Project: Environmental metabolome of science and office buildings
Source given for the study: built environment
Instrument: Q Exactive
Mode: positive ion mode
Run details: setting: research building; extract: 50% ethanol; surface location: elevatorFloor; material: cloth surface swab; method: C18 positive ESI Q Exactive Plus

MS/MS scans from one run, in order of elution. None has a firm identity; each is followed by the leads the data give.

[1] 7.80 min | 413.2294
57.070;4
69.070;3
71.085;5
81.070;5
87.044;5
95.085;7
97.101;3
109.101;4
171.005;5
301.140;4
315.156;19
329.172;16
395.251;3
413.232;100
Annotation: Ranked ion formulas (unconfirmed): C18H38O8P+, score 0.37; C23H34NaO5+, score 0.09. Fragments with one fitting formula: 109.101 C8H13+, 97.101 C7H13+, 95.085 C7H11+, 87.044 C4H7O2+, 81.070 C6H9+, 71.085 C5H11+, 69.070 C5H9+, 57.070 C4H9+.

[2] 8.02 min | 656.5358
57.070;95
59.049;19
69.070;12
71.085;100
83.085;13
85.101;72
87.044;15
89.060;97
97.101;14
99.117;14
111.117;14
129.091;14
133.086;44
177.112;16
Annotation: Fragments with one fitting formula: 133.086 C6H13O3+, 129.091 C7H13O2+, 111.117 C8H15+, 99.117 C7H15+, 97.101 C7H13+, 89.060 C4H9O2+, 87.044 C4H7O2+, 85.101 C6H13+, 83.085 C6H11+, 71.085 C5H11+, 69.070 C5H9+, 59.049 C3H7O+, 57.070 C4H9+. Possible markers: 133.086 (polyethylene glycol unit), 89.060 (polyethylene glycol unit).

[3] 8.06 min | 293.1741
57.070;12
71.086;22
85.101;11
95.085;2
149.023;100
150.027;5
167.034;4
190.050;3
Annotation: Tentatively 2-nonoxycarbonylbenzoic acid, CCCCCCCCCOC(=O)c1ccccc1C(=O)O or a related isomer (C17H24O4, [M+H]+). Class: Benzene and substituted derivatives.
Assigned peaks: 149.023 C8H5O3+; 85.101 C6H13+; 71.086 C5H11+; 57.070 C4H9+
Chance of each structure for C17H24O4 [M+H]+: monoisononyl phthalate, CC(C)CCCCCCOC(=O)c1ccccc1C(=O)O, p=0.18; 2-nonoxycarbonylbenzoic acid, CCCCCCCCCOC(=O)c1ccccc1C(=O)O, p=0.17; something else, p=0.65

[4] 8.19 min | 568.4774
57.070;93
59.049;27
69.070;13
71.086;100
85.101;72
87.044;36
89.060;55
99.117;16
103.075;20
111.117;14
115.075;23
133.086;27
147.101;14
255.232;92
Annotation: Likely formula C30H62O8 ([M+NH4]+, ion C30H66NO8+). Class: Organooxygen compounds.
Assigned peaks: 255.232 C16H31O2+; 147.101 C7H15O3+; 115.075 C6H11O2+; 111.117 C8H15+; 103.075 C5H11O2+; 99.117 C7H15+; 87.044 C4H7O2+; 85.101 C6H13+; 71.086 C5H11+; 69.070 C5H9+; 59.049 C3H7O+; 57.070 C4H9+
Chance of each structure for C30H62O8 [M+NH4]+: CCCCCCCCCCCCCOCC(C)OCC(C)OCC(C)OCCOCCOCCOCCO, p=0.20; CCCCCCCCCCCCCOCCOCCOCCOCCOCCOCCOCCOC(C)C, p=0.05; something else, p=0.75

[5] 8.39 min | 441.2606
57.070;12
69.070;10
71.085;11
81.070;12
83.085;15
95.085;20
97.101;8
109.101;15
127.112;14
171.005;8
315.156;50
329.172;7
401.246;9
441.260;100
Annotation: Tentative composition C25H38NaO5+.
Assigned peaks: 441.260 C25H38NaO5+ precursor; 329.172 C18H26NaO4+; 315.156 C17H24NaO4+; 127.112 C8H15O+; 109.101 C8H13+; 97.101 C7H13+; 95.085 C7H11+; 83.085 C6H11+; 81.070 C6H9+; 71.085 C5H11+; 69.070 C5H9+; 57.070 C4H9+

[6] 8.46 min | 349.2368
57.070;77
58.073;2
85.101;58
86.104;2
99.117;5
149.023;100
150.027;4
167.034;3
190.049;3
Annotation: Tentatively 2-O-(8-methylnonyl) 1-O-propyl benzene-1,2-dicarboxylate, CCCOC(=O)c1ccccc1C(=O)OCCCCCCCC(C)C or a related isomer (C21H32O4, [M+H]+). Class: Benzene and substituted derivatives.
Assigned peaks: 149.023 C8H5O3+; 99.117 C7H15+; 85.101 C6H13+; 57.070 C4H9+

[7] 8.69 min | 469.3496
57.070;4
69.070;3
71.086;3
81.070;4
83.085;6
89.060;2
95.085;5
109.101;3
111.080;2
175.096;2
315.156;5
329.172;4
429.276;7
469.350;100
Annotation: Tentative composition C27H49O6+. This scan alone may not settle the call.
Assigned peaks: 469.350 C27H49O6+ precursor; 175.096 C8H15O4+; 111.080 C7H11O+; 109.101 C8H13+; 95.085 C7H11+; 83.085 C6H11+; 81.070 C6H9+; 71.086 C5H11+; 69.070 C5H9+; 57.070 C4H9+

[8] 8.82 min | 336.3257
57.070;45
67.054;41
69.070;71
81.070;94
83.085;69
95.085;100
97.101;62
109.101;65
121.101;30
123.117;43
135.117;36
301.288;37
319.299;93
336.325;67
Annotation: Tentatively the lipid FA 22:2 amide (C22H41NO, [M+H]+).
Assigned peaks: 336.325 C22H42NO+ precursor; 319.299 C22H39O+ loss of NH3; 301.288 C22H37+ loss of H2O + NH3; 135.117 C10H15+; 123.117 C9H15+; 121.101 C9H13+; 109.101 C8H13+; 97.101 C7H13+; 95.085 C7H11+; 83.085 C6H11+; 81.070 C6H9+; 69.070 C5H9+; 67.054 C5H7+; 57.070 C4H9+
